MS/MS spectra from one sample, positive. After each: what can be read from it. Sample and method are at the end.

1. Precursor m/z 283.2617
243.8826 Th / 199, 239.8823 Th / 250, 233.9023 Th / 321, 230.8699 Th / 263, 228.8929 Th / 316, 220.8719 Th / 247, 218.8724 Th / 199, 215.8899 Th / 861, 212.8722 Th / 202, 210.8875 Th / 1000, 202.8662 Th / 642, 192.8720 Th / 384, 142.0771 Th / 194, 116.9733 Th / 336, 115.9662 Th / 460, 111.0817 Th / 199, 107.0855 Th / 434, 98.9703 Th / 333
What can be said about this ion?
Formula: undetermined. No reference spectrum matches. tR 785 s.

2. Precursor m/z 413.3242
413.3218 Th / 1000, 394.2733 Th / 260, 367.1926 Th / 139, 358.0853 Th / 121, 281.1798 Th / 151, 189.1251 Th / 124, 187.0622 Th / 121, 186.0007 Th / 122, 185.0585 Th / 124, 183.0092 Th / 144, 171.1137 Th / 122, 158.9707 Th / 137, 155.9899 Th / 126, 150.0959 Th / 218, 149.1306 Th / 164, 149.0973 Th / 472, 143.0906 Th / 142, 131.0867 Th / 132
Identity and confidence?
Formula: undetermined. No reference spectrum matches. tR 700 s.

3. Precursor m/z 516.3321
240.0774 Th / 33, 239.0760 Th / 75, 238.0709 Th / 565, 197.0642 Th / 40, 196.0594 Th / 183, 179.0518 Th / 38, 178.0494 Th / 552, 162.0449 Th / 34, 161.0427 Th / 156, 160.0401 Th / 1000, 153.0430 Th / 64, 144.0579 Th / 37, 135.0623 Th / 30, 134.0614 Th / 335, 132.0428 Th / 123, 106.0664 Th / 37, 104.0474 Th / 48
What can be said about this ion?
Ranked ion formulas (unconfirmed): C27H50NO6S+, score 0.13. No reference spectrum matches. tR 737 s.

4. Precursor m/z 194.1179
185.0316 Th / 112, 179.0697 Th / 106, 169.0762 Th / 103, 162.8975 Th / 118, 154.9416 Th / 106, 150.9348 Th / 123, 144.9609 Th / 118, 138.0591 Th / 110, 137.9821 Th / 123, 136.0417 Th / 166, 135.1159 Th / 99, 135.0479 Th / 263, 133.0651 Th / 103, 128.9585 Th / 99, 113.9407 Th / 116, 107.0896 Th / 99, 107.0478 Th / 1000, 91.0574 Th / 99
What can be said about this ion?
Tentative composition C11H16NO2+. Some main peaks are unassigned, so the spectrum may be mixed. tR 342 s.

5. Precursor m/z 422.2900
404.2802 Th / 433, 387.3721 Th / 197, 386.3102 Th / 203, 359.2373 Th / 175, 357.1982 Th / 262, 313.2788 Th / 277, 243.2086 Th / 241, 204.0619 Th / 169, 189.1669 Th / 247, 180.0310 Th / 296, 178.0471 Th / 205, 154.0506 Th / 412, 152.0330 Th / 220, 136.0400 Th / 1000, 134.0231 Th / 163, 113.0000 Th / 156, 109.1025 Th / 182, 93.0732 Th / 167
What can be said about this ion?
Tentative composition C24H40NO5+. tR 679 s.

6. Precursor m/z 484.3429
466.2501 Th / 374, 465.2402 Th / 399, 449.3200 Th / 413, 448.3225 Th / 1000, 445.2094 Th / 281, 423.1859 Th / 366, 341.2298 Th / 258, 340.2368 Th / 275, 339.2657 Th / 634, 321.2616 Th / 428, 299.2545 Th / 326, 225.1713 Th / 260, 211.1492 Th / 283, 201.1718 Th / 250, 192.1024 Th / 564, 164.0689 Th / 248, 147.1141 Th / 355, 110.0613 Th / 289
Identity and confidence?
Tentative composition C30H46NO4+. Some main peaks are unassigned, so the spectrum may be mixed. tR 509 s.

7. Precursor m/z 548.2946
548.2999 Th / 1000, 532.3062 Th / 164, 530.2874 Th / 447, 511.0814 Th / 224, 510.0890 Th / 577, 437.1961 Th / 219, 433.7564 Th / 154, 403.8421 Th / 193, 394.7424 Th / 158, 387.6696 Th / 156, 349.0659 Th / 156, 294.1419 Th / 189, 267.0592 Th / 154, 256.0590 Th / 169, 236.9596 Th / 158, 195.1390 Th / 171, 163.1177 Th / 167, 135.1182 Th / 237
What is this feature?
Precursor loses H2O to 530.2874. Low-mass fragments fit 135.1182 C10H15+. Formula: undetermined. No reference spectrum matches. tR 501 s.

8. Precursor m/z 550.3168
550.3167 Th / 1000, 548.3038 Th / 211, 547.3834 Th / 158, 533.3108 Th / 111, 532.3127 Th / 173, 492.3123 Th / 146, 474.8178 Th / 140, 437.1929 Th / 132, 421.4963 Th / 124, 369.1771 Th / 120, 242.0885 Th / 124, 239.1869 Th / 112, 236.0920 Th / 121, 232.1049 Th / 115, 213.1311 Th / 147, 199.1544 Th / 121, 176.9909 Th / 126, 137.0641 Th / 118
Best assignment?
The ion is C31H45NNaO6+. Another ion of the same compound would help confirm this. tR 495 s.

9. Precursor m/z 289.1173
289.1189 Th / 247 (C15H17N2O4+ (precursor)), 272.1095 Th / 198, 271.1072 Th / 902 (C15H15N2O3+ loss of H2O), 254.0378 Th / 190, 244.1193 Th / 128, 243.1101 Th / 758, 229.0961 Th / 154 (C13H13N2O2+ loss of C2H4O2), 215.1522 Th / 125, 215.1202 Th / 143 (C13H15N2O+ loss of C2H2O3), 214.0731 Th / 143, 202.1046 Th / 216, 201.0632 Th / 166, 160.0881 Th / 122, 153.1016 Th / 150 (C8H13N2O+), 136.0742 Th / 202, 135.0916 Th / 1000 (C8H11N2+), 118.0661 Th / 216 (C8H8N+), 115.9575 Th / 122
Identity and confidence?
Tentative composition C15H17N2O4+. tR 347 s.
Ranked candidates for C15H16N2O4 [M+H]+: Apaziquone, Cn1c(C=CCO)c(CO)c2c1C(=O)C=C(N1CC1)C2=O (46%); none of these (54%)

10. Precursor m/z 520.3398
520.3406 Th / 208 (C26H51NO7P+ (precursor)), 518.3291 Th / 162, 502.3326 Th / 73 (C26H49NO6P+ loss of H2O), 485.2430 Th / 83, 461.2471 Th / 58, 460.2569 Th / 228, 459.2487 Th / 615, 415.2263 Th / 60, 395.9087 Th / 58, 331.2196 Th / 80, 314.2794 Th / 127, 313.2734 Th / 108 (C19H37O3+), 231.9441 Th / 60, 208.0253 Th / 59, 185.0734 Th / 64, 184.0737 Th / 1000 (C5H15NO4P+), 146.9821 Th / 261, 104.1081 Th / 392 (C5H14NO+)
Identity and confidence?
A weak lead: LPC 18:2, C26H50NO7P, [M+H]+. tR 549 s.

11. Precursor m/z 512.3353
495.3270 Th / 604, 494.3236 Th / 1000 (C24H49NO7P+ loss of H2O), 342.2837 Th / 268 (C23H36NO+), 341.2837 Th / 369, 339.2899 Th / 237 (C21H39O3+), 324.2748 Th / 301, 323.2725 Th / 755 (C17H40O3P+), 264.1198 Th / 266, 259.2063 Th / 251 (C18H27O+), 236.0908 Th / 421 (C12H14NO4+), 231.1712 Th / 247, 189.1616 Th / 235, 163.1497 Th / 278 (C12H19+), 154.0500 Th / 466 (C7H8NO3+), 149.1318 Th / 331 (C11H17+), 147.1155 Th / 242, 135.1169 Th / 422 (C10H15+), 121.1032 Th / 232 (C9H13+)
What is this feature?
Tentative composition C24H51NO8P+. Another ion of the same compound would help confirm this. tR 631 s.

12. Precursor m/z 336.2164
336.2154 Th / 281 (C19H30NO4+ (precursor)), 319.2073 Th / 76, 318.2039 Th / 399, 292.2256 Th / 56 (C18H30NO2+ loss of CO2), 272.1205 Th / 63, 257.1453 Th / 68, 206.0793 Th / 62, 183.1795 Th / 163, 154.0495 Th / 93 (C7H8NO3+), 141.0114 Th / 46, 137.0418 Th / 148, 136.0396 Th / 1000 (C7H6NO2+), 135.1134 Th / 47, 115.9629 Th / 44, 110.0597 Th / 94 (C6H8NO+), 109.1027 Th / 67 (C8H13+), 108.0454 Th / 179 (C6H6NO+), 95.0869 Th / 65 (C7H11+)
What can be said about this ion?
Tentatively 5-(dodecanoylamino)-2-hydroxybenzoic acid, CCCCCCCCCCCC(=O)Nc1ccc(O)c(C(=O)O)c1 or a related isomer (C19H29NO4, [M+H]+). Class: Benzene and substituted derivatives. tR 602 s.
Ranked candidates for C19H29NO4 [M+H]+: 5-(dodecanoylamino)-2-hydroxybenzoic acid, CCCCCCCCCCCC(=O)Nc1ccc(O)c(C(=O)O)c1 (60%); none of these (40%)

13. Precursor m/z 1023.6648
513.3406 Th / 241, 512.4185 Th / 65, 512.3372 Th / 740, 496.3301 Th / 61, 495.3273 Th / 443, 494.3265 Th / 1000 (C31H44NO4+), 493.2906 Th / 31, 348.2461 Th / 41, 342.2865 Th / 38, 341.2831 Th / 153, 339.2871 Th / 80 (C21H39O3+), 323.2741 Th / 103, 236.0883 Th / 39, 177.1614 Th / 34
What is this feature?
Tentative composition C62H91N2O10+. Class: Steroids and steroid derivatives. tR 613 s.

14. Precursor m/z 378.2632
378.2639 Th / 548 (C22H36NO4+ (precursor)), 361.2558 Th / 134, 360.2529 Th / 225 (C22H34NO3+ loss of H2O), 276.1658 Th / 61, 225.2190 Th / 75, 220.0954 Th / 54 (C12H14NO3+), 164.0328 Th / 75, 158.9969 Th / 57, 154.0503 Th / 151 (C7H8NO3+), 137.0425 Th / 86, 136.0398 Th / 1000 (C7H6NO2+), 135.1168 Th / 56 (C10H15+), 123.1173 Th / 68 (C9H15+), 113.0602 Th / 99 (C6H9O2+), 110.0596 Th / 153 (C6H8NO+), 108.0452 Th / 161 (C6H6NO+), 95.0867 Th / 92 (C7H11+), 95.0506 Th / 125 (C6H7O+)
What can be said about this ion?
C22H36NO4+; most likely C22H35NO4 as [M+H]+. No structure assigned. tR 704 s.

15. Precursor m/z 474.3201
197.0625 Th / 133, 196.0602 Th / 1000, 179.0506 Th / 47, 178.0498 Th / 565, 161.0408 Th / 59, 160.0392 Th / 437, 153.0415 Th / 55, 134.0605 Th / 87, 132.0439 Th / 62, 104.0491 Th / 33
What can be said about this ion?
Ranked ion formulas (unconfirmed): C28H44NO5+, score 0.59. Under C28H44NO5+: assigned ions: 196.0602 C9H10NO4+, 178.0498 C9H8NO3+, 160.0392 C9H6NO2+, 134.0605 C8H8NO+, 132.0439 C8H6NO+. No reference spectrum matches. tR 638 s.

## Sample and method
Organism or sample type: Homo sapiens
Mass spectrometer: maXis
Study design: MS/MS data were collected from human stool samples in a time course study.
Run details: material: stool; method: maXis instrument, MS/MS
Data set: Human Stool Study from Human Stool
Accession: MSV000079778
